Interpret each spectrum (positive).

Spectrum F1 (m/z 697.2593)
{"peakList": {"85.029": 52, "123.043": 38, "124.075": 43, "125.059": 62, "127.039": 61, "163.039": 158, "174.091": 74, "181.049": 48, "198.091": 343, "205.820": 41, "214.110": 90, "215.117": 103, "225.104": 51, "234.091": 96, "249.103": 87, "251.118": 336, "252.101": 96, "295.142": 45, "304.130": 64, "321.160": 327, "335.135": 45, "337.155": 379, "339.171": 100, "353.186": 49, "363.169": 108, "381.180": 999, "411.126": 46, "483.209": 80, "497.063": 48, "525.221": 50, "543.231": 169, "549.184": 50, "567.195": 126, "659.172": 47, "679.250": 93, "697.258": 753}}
Ion formula probably C35H41N2O13+. (p = 0.63). Elutes at 292 s.
Peak formulas, by exact mass: 85.029: C4H5O2+; 124.075: C7H10NO+; 125.059: C7H9O2+; 127.039: C6H7O3+; 163.039: C9H7O3+; 174.091: C11H12NO+; 181.049: C9H9O4+; 198.091: C13H12NO+; 215.117: C13H15N2O+; 234.091: C16H12NO+; 249.103: C16H13N2O+; 251.118: C16H15N2O+; 252.101: C16H14NO2+; 321.160: C20H21N2O2+; 337.155: C20H21N2O3+; 339.171: C20H23N2O3+; 353.186: C21H25N2O3+; 363.169: C22H23N2O3+; 381.180: C22H25N2O4+; 525.221: C28H33N2O8+ (loss of C7H8O5); 567.195: C29H31N2O10+ (loss of C6H10O3); 679.250: C35H39N2O12+ (loss of H2O); 697.258: precursor

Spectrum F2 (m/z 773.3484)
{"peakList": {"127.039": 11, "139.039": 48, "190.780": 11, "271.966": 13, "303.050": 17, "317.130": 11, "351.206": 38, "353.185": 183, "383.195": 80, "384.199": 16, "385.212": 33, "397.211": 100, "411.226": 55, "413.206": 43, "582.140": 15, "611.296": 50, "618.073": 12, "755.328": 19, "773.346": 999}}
Losses from the precursor: C6H10O5 to 611.296. Fragments with one fitting formula: 139.039 C7H7O3+. Elutes at 281 s.

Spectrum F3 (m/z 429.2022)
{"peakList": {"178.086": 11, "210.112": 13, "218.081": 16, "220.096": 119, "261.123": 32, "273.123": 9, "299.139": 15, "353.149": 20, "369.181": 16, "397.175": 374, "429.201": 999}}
[M+H]+ of C23H28N2O6; probably Carapanaubine, COC(=O)C1=COC(C)C2CN3CCC4(C(=O)Nc5cc(OC)c(OC)cc54)C3CC12 or a near isomer. Likely class: Indoles and derivatives. (p = 0.80). Elutes at 282 s.
Peak formulas, by exact mass: 218.081: C12H12NO3+; 220.096: C12H14NO3+; 261.123: C14H17N2O3+ (loss of C9H12O3); 353.149: C20H21N2O4+ (loss of C3H8O2); 369.181: C21H25N2O4+ (loss of C2H4O2); 397.175: C22H25N2O5+ (loss of CH4O); 429.201: precursor
Ranked candidates for C23H28N2O6 [M+H]+: Carapanaubine, COC(=O)C1=COC(C)C2CN3CCC4(C(=O)Nc5cc(OC)c(OC)cc54)C3CC12 35%; Isomajdine, COC(=O)C1=COC(C)C2CN3CCC4(C(=O)Nc5c4ccc(OC)c5OC)C3CC12 25%; not listed 40%

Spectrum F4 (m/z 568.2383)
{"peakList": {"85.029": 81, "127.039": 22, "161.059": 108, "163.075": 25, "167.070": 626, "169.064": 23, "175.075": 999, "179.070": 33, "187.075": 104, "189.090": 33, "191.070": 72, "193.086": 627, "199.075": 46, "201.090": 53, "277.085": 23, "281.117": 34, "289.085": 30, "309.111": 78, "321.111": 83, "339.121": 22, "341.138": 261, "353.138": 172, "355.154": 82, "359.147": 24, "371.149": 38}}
[M+NH4]+ of C27H34O12; a weak lead is COc1cc(C2Oc3c(OC)cc(C=CCO)cc3C2COC2OC(CO)C(O)C(O)C2O)cc(OC)c1O or something close to it. Likely class: 2-arylbenzofuran flavonoids. (p = 0.52). Elutes at 283 s.
Peak formulas, by exact mass: 85.029: C4H5O2+; 161.059: C10H9O2+; 167.070: C9H11O3+; 175.075: C11H11O2+; 187.075: C12H11O2+; 191.070: C11H11O3+; 193.086: C11H13O3+; 199.075: C13H11O2+; 309.111: C19H17O4+; 341.138: C20H21O5+; 355.154: C21H23O5+

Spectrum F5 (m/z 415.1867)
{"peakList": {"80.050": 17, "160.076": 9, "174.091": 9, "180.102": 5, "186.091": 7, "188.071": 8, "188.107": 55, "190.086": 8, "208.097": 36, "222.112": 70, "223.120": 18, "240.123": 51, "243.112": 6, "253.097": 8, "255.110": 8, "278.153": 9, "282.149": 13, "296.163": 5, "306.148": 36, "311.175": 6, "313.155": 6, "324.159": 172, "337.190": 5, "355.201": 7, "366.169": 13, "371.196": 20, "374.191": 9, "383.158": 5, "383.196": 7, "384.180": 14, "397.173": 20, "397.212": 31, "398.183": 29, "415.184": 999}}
Formula candidates: C22H27N2O6+ 0.17. Elutes at 290 s.

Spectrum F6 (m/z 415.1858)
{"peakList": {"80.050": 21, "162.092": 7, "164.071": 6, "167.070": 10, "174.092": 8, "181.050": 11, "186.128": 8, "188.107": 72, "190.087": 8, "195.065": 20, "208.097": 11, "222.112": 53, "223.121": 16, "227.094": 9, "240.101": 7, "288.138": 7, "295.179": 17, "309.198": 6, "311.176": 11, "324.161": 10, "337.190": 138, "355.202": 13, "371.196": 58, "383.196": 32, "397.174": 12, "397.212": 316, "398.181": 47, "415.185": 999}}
Ion formula probably C22H27N2O6+. Elutes at 284 s.

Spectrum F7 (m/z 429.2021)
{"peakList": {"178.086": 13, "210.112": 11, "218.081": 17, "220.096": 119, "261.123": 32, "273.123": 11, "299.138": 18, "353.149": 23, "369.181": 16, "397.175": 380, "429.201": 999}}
[M+H]+ of C23H28N2O6; probably Carapanaubine, COC(=O)C1=COC(C)C2CN3CCC4(C(=O)Nc5cc(OC)c(OC)cc54)C3CC12 or a near isomer. Likely class: Indoles and derivatives. (p = 0.80). Elutes at 281 s.
Peak formulas, by exact mass: 218.081: C12H12NO3+; 220.096: C12H14NO3+; 261.123: C14H17N2O3+ (loss of C9H12O3); 299.138: C17H19N2O3+ (loss of C6H10O3); 353.149: C20H21N2O4+ (loss of C3H8O2); 369.181: C21H25N2O4+ (loss of C2H4O2); 397.175: C22H25N2O5+ (loss of CH4O); 429.201: precursor
Ranked candidates for C23H28N2O6 [M+H]+: Carapanaubine, COC(=O)C1=COC(C)C2CN3CCC4(C(=O)Nc5cc(OC)c(OC)cc54)C3CC12 35%; Isomajdine, COC(=O)C1=COC(C)C2CN3CCC4(C(=O)Nc5c4ccc(OC)c5OC)C3CC12 25%; not listed 40%

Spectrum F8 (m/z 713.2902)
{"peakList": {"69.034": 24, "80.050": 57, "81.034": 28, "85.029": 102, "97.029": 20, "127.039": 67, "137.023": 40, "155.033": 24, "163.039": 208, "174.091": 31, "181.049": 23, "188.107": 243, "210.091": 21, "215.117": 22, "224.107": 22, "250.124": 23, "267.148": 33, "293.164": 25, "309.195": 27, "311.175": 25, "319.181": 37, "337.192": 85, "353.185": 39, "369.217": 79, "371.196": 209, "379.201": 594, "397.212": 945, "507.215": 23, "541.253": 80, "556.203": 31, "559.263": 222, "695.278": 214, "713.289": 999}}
Formula candidates: C36H44F2N4O7P+ 0.57; C36H45N2O13+ 0.39. Top candidate: [M+H]+ of C36H43F2N4O7P. Assuming C36H44F2N4O7P+: assigned ions: 695.278 C36H42F2N4O6P+, 371.196 C21H27N2O4+, 353.185 C21H25N2O3+, 137.023 C7H5O3+, 127.039 C6H7O3+, 85.029 C4H5O2+. Elutes at 291 s.

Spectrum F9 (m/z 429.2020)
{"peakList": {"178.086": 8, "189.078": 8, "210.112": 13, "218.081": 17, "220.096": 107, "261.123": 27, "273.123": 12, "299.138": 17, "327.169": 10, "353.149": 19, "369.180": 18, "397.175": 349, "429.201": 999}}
[M+H]+ of C23H28N2O6; probably Carapanaubine, COC(=O)C1=COC(C)C2CN3CCC4(C(=O)Nc5cc(OC)c(OC)cc54)C3CC12 or a near isomer. Likely class: Indoles and derivatives. (p = 0.80). Elutes at 283 s.
Peak formulas, by exact mass: 218.081: C12H12NO3+; 220.096: C12H14NO3+; 261.123: C14H17N2O3+ (loss of C9H12O3); 299.138: C17H19N2O3+ (loss of C6H10O3); 353.149: C20H21N2O4+ (loss of C3H8O2); 369.180: C21H25N2O4+ (loss of C2H4O2); 397.175: C22H25N2O5+ (loss of CH4O); 429.201: precursor
Ranked candidates for C23H28N2O6 [M+H]+: Carapanaubine, COC(=O)C1=COC(C)C2CN3CCC4(C(=O)Nc5cc(OC)c(OC)cc54)C3CC12 35%; Isomajdine, COC(=O)C1=COC(C)C2CN3CCC4(C(=O)Nc5c4ccc(OC)c5OC)C3CC12 25%; not listed 40%

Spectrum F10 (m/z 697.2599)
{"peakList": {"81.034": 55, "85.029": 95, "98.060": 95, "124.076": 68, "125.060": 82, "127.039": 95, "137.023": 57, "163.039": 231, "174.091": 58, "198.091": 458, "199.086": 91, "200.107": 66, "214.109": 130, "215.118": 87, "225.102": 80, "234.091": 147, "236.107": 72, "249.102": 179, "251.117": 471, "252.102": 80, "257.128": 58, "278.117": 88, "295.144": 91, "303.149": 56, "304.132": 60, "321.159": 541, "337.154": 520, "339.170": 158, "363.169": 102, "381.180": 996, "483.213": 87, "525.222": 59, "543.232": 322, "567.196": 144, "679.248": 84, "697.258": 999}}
Ion formula probably C35H41N2O13+. (p = 0.63). Elutes at 290 s.
Peak formulas, by exact mass: 81.034: C5H5O+; 85.029: C4H5O2+; 98.060: C5H8NO+; 124.076: C7H10NO+; 125.060: C7H9O2+; 127.039: C6H7O3+; 137.023: C7H5O3+; 163.039: C9H7O3+; 174.091: C11H12NO+; 198.091: C13H12NO+; 199.086: C12H11N2O+; 200.107: C13H14NO+; 214.109: C13H14N2O+•; 215.118: C13H15N2O+; 225.102: C14H13N2O+; 234.091: C16H12NO+; 236.107: C16H14NO+; 249.102: C16H13N2O+; 251.117: C16H15N2O+; 252.102: C16H14NO2+; 257.128: C15H17N2O2+; 278.117: C18H16NO2+; 295.144: C18H19N2O2+; 303.149: C20H19N2O+; 304.132: C20H18NO2+; 321.159: C20H21N2O2+; 337.154: C20H21N2O3+; 339.170: C20H23N2O3+; 363.169: C22H23N2O3+; 381.180: C22H25N2O4+; 483.213: C26H31N2O7+; 525.222: C28H33N2O8+ (loss of C7H8O5); 543.232: C28H35N2O9+ (loss of C7H6O4); 567.196: C29H31N2O10+ (loss of C6H10O3); 679.248: C35H39N2O12+ (loss of H2O); 697.258: precursor

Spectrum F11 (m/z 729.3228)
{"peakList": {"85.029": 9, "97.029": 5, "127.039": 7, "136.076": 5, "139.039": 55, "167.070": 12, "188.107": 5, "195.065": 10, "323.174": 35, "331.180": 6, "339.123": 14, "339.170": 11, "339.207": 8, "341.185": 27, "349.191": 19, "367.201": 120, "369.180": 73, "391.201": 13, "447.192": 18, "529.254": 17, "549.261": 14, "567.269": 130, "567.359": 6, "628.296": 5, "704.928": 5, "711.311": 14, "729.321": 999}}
Ion C37H49N2O13+, likely [M+H]+ of C37H48N2O13; structure open. (p = 0.72). Elutes at 280 s.
Peak formulas, by exact mass: 85.029: C4H5O2+; 97.029: C5H5O2+; 127.039: C6H7O3+; 136.076: C8H10NO+; 139.039: C7H7O3+; 167.070: C9H11O3+; 188.107: C12H14NO+; 195.065: C10H11O4+; 323.174: C20H23N2O2+; 331.180: C22H23N2O+; 339.123: C20H19O5+; 339.170: C20H23N2O3+; 341.185: C20H25N2O3+; 349.191: C22H25N2O2+; 367.201: C22H27N2O3+; 369.180: C21H25N2O4+; 391.201: C24H27N2O3+; 447.192: C26H27N2O5+; 529.254: C28H37N2O8+; 567.269: C31H39N2O8+ (loss of C6H10O5); 711.311: C37H47N2O12+ (loss of H2O); 729.321: precursor

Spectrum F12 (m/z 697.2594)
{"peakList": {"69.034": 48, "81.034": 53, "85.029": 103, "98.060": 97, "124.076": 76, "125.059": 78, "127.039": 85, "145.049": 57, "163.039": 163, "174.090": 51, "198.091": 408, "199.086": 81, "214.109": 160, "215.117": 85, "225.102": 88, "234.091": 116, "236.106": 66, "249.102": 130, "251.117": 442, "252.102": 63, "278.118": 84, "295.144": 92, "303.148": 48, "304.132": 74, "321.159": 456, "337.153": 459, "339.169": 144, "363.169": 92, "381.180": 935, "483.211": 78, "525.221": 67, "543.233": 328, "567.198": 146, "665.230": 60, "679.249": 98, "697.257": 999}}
Ion formula probably C35H41N2O13+. (p = 0.63). Elutes at 289 s.
Peak formulas, by exact mass: 69.034: C4H5O+; 81.034: C5H5O+; 85.029: C4H5O2+; 98.060: C5H8NO+; 124.076: C7H10NO+; 125.059: C7H9O2+; 127.039: C6H7O3+; 145.049: C6H9O4+; 163.039: C9H7O3+; 174.090: C11H12NO+; 198.091: C13H12NO+; 199.086: C12H11N2O+; 214.109: C13H14N2O+•; 215.117: C13H15N2O+; 225.102: C14H13N2O+; 234.091: C16H12NO+; 236.106: C16H14NO+; 249.102: C16H13N2O+; 251.117: C16H15N2O+; 252.102: C16H14NO2+; 278.118: C18H16NO2+; 295.144: C18H19N2O2+; 303.148: C20H19N2O+; 304.132: C20H18NO2+; 321.159: C20H21N2O2+; 337.153: C20H21N2O3+; 339.169: C20H23N2O3+; 363.169: C22H23N2O3+; 381.180: C22H25N2O4+; 483.211: C26H31N2O7+; 543.233: C28H35N2O9+ (loss of C7H6O4); 567.198: C29H31N2O10+ (loss of C6H10O3); 679.249: C35H39N2O12+ (loss of H2O); 697.257: precursor

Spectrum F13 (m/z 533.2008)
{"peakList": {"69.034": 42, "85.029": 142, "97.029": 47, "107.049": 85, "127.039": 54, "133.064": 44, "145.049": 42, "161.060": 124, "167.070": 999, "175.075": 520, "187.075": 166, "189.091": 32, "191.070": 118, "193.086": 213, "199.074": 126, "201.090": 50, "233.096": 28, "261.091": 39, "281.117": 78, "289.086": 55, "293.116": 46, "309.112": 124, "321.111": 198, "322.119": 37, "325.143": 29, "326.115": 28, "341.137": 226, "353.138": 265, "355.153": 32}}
[M+H-H2O]+ of C27H34O12; a weak lead is COc1cc(C2Oc3c(OC)cc(C=CCO)cc3C2COC2OC(CO)C(O)C(O)C2O)cc(OC)c1O or something close to it. Likely class: 2-arylbenzofuran flavonoids. (p = 0.52). Elutes at 284 s.
Peak formulas, by exact mass: 69.034: C4H5O+; 85.029: C4H5O2+; 97.029: C5H5O2+; 107.049: C7H7O+; 127.039: C6H7O3+; 133.064: C9H9O+; 145.049: C6H9O4+; 161.060: C10H9O2+; 167.070: C9H11O3+; 175.075: C11H11O2+; 187.075: C12H11O2+; 191.070: C11H11O3+; 193.086: C11H13O3+; 199.074: C13H11O2+; 201.090: C13H13O2+; 281.117: C18H17O3+; 289.086: C19H13O3+; 293.116: C19H17O3+; 309.112: C19H17O4+; 321.111: C20H17O4+; 341.137: C20H21O5+ (loss of C7H12O6); 353.138: C21H21O5+ (loss of C6H12O6)

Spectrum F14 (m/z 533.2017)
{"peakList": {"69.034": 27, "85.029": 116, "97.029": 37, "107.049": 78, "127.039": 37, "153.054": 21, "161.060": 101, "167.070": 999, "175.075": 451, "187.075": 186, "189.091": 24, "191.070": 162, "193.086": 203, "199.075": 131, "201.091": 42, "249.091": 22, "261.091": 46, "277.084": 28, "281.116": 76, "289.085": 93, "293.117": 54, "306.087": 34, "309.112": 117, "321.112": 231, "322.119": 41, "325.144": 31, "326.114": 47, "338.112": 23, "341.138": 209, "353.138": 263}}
[M+H-H2O]+ of C27H34O12; a weak lead is COc1cc(C2Oc3c(OC)cc(C=CCO)cc3C2COC2OC(CO)C(O)C(O)C2O)cc(OC)c1O or something close to it. Likely class: 2-arylbenzofuran flavonoids. (p = 0.52). Elutes at 281 s.
Peak formulas, by exact mass: 85.029: C4H5O2+; 107.049: C7H7O+; 161.060: C10H9O2+; 167.070: C9H11O3+; 175.075: C11H11O2+; 187.075: C12H11O2+; 191.070: C11H11O3+; 193.086: C11H13O3+; 199.075: C13H11O2+; 201.091: C13H13O2+; 261.091: C18H13O2+; 281.116: C18H17O3+; 289.085: C19H13O3+; 293.117: C19H17O3+; 309.112: C19H17O4+; 321.112: C20H17O4+; 341.138: C20H21O5+ (loss of C7H12O6); 353.138: C21H21O5+ (loss of C6H12O6)

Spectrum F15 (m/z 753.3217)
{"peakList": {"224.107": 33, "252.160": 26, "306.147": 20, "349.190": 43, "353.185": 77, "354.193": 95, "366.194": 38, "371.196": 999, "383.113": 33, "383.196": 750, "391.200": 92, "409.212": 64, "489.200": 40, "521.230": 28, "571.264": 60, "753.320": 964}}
Formula candidates: C39H49N2O13+ 0.13. Elutes at 293 s.

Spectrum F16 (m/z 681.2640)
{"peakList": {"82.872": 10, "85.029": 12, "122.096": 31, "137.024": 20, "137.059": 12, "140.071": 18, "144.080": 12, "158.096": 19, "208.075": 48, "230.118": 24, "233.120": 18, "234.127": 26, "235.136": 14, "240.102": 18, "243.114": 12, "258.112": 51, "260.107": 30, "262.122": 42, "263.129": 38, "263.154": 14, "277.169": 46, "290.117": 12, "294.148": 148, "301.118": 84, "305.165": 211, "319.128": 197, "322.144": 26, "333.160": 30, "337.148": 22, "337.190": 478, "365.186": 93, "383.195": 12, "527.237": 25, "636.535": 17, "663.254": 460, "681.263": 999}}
Losses from the precursor: H2O to 663.254. Formula candidates: C35H41N2O12+ 0.66. Top candidate: [M+H]+ of C35H40N2O12. Assuming C35H41N2O12+: assigned ions: 663.254 C35H39N2O11+, 365.186 C22H25N2O3+, 337.190 C21H25N2O2+, 337.148 C14H25O9+, 333.160 C21H21N2O2+, 322.144 C20H20NO3+, 319.128 C16H19N2O5+, 305.165 C20H21N2O+, 301.118 C16H17N2O4+, 294.148 C19H20NO2+, 262.122 C18H16NO+, 260.107 C18H14NO+, 258.112 C15H16NO3+, 234.127 C17H16N+, 230.118 C14H16NO2+, 208.075 C14H10NO+, 137.024 C7H5O3+, 122.096 C8H12N+. Elutes at 284 s.

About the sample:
Source: Hedera canariensis
MS platform: Orbitrap Fusion
Run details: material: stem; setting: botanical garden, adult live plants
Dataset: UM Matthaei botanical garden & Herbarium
